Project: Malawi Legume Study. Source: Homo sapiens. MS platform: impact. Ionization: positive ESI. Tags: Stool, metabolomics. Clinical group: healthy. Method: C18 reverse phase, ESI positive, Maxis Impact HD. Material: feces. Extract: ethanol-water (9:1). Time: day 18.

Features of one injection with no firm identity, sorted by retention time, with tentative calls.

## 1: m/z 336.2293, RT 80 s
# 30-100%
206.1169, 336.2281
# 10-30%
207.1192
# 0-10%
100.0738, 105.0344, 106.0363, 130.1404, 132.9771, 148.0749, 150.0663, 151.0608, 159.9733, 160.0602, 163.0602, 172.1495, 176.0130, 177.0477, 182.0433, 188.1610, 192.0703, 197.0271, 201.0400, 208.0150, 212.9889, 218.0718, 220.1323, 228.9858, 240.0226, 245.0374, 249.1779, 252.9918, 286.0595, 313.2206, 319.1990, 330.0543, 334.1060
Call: C18H30N3O3+; most likely C18H29N3O3 as [M+H]+. No structure assigned. Likely class: Phenols. This scan alone may not settle the call. (p = 0.90).
Candidates for C18H29N3O3 [M+H]+, with the chance of each: CC(=O)NCCCCNCCCNC(=O)CCc1ccc(O)cc1 (in silico), p=0.20 | not listed, p=0.80
Peak formulas, by exact mass: 105.0344: C7H5O+ | 148.0749: C9H10NO+ (C9H20N2O2 lost) | 150.0663: C7H8N3O+ (C11H22O2 lost) | 206.1169: C12H16NO2+ (C6H14N2O lost) | 220.1323: C13H18NO2+ (C5H12N2O lost) | 336.2281: precursor

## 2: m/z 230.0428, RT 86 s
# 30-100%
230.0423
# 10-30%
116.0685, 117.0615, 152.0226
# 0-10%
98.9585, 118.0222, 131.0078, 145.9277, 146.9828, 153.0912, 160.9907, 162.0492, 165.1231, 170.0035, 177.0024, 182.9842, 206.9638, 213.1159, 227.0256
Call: Ion formula probably C10H9NNaO4+. Another ion of the same compound would help confirm this.

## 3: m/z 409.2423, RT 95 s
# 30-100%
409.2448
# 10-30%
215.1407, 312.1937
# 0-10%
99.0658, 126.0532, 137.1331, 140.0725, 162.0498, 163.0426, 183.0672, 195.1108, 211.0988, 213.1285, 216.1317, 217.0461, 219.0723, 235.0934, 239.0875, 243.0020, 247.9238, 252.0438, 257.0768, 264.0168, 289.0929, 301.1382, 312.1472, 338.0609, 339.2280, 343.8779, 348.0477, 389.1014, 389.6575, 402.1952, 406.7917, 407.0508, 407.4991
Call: Ion formula probably C20H33N4O5+. This scan alone may not settle the call.

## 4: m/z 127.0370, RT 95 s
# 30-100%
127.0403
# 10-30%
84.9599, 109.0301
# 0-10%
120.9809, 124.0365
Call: Reads as inorganic or metal-containing ion. This scan alone may not settle the call. (p = 0.77)

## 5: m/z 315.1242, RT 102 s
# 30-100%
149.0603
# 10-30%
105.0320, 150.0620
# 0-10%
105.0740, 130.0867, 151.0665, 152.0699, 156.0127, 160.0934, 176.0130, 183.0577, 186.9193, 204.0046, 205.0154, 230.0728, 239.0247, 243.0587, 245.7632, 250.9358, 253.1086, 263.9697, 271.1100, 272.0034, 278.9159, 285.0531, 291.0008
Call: Likely Diethylene glycol dibenzoate, O=C(OCCOCCOC(=O)c1ccccc1)c1ccccc1 (C18H18O5, [M+H]+). This scan alone may not settle the call. (p = 0.82).
Candidates for C18H18O5 [M+H]+, with the chance of each: Diethylene glycol dibenzoate, O=C(OCCOCCOC(=O)c1ccccc1)c1ccccc1, p=0.82 | not listed, p=0.18
Peak formulas, by exact mass: 149.0603: C9H9O2+ (piece *CCOC(=O)c1ccccc1)

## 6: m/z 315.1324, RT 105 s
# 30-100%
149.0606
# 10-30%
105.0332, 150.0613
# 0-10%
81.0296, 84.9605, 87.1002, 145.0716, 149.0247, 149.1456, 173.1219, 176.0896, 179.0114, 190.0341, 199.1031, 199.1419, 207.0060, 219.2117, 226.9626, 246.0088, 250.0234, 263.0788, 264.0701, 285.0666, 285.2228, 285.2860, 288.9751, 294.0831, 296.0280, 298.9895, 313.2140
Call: C15H20N2NaO4+; most likely C15H20N2O4 as [M+Na]+. No structure assigned. Another ion of the same compound would help confirm this. (p = 0.80).
Peak formulas, by exact mass: 105.0332: C7H5O+ | 149.0606: C9H9O2+ (C6H11N2NaO2 lost)

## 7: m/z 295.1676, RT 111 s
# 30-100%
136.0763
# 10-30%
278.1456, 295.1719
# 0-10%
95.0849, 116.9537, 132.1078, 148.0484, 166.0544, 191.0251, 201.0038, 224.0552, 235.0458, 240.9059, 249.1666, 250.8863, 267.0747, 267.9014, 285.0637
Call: C15H23N2O4+; most likely C15H22N2O4 as [M+H]+. No structure assigned. Likely class: Carboxylic acids and derivatives. This scan alone may not settle the call. (p = 0.86).
Peak formulas, by exact mass: 95.0849: C7H11+ | 136.0763: C8H10NO+ (C7H13NO3 lost)

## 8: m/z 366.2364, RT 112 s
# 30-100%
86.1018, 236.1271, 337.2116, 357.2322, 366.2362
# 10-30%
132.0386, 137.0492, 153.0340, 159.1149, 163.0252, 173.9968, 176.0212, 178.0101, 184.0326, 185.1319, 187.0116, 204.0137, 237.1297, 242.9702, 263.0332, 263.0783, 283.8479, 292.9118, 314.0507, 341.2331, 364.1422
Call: Ion formula probably C19H32N3O4+. This scan alone may not settle the call.

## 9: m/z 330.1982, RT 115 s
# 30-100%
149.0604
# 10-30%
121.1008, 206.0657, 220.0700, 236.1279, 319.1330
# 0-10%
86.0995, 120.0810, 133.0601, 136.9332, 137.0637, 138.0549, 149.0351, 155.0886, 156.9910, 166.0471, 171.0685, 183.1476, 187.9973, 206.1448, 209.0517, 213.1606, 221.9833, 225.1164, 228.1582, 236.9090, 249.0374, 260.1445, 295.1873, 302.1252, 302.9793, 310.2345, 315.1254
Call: Fragments with one fitting formula: 121.1008 C9H13+, 120.0810 C8H10N+. Formula: undetermined. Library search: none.

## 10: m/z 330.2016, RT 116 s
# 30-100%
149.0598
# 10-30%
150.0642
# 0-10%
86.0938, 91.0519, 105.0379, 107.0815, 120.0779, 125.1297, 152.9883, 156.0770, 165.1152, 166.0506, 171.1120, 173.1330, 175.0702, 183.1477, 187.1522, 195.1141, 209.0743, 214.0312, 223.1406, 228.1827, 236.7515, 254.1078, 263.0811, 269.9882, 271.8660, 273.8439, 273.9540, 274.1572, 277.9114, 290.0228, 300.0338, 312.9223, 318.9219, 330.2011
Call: Ion formula probably C15H28N3O5+. This spectrum alone may not be enough to confirm it. (p = 0.58).
Peak formulas, by exact mass: 149.0598: C9H9O2+ (C6H19N3O3 lost) | 330.2011: precursor

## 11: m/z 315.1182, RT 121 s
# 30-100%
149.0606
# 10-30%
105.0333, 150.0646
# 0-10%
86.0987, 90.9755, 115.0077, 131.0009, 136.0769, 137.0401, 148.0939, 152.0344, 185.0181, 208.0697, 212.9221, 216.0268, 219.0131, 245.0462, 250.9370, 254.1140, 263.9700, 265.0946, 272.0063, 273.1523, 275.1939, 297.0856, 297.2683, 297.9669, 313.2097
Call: Candidate ion formulas, none certain: C13H19N2O7+ (59% of fragment height). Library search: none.

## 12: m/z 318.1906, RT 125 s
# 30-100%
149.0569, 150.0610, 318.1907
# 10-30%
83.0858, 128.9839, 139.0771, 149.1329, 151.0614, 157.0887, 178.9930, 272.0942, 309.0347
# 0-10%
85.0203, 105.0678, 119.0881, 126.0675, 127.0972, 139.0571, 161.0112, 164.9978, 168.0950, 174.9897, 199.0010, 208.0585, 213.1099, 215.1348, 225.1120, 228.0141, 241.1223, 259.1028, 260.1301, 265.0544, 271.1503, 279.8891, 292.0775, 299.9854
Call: Ion formula probably C15H28NO6+. This scan alone may not settle the call.

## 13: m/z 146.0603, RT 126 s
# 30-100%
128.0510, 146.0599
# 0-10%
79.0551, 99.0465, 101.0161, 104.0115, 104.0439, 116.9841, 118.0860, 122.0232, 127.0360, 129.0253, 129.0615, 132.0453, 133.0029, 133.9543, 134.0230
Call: The ion is C9H8NO+. May be an in-source fragment.

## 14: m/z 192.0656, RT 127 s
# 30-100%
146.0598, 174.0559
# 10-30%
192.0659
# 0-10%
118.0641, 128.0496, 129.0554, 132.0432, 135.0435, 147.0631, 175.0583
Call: Likely (2-oxo-2,3-dihydro-1H-indol-3-yl)acetic acid, O=C(O)CC1C(O)=Nc2ccccc21 (C10H9NO3, [M+H]+). Likely class: Indoles and derivatives. (p = 0.78).
Candidates for C10H9NO3 [M+H]+, with the chance of each: (2-oxo-2,3-dihydro-1H-indol-3-yl)acetic acid, O=C(O)CC1C(O)=Nc2ccccc21, p=0.78 | 4-hydroxy-1,2-dihydroquinoline-2-carboxylic acid, O=C(O)C1C=C(O)c2ccccc2N1, p=0.03 | not listed, p=0.19
Peak formulas, by exact mass: 128.0496: C9H6N+ (CH2O2 + H2O lost) | 146.0598: C9H8NO+ (CH2O2 lost) | 174.0559: C10H8NO2+ (H2O lost) | 192.0659: precursor

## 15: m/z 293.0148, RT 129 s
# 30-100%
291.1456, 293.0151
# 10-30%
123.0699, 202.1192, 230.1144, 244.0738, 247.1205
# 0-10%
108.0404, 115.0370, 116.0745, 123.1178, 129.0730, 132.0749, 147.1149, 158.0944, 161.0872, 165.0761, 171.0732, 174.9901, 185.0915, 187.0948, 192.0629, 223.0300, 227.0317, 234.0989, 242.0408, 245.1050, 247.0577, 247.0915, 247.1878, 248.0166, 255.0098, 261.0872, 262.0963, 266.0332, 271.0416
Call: Ion formula probably C9H10N4NaO2S2+. This scan alone may not settle the call. Some main peaks are unassigned, so the spectrum may be mixed.
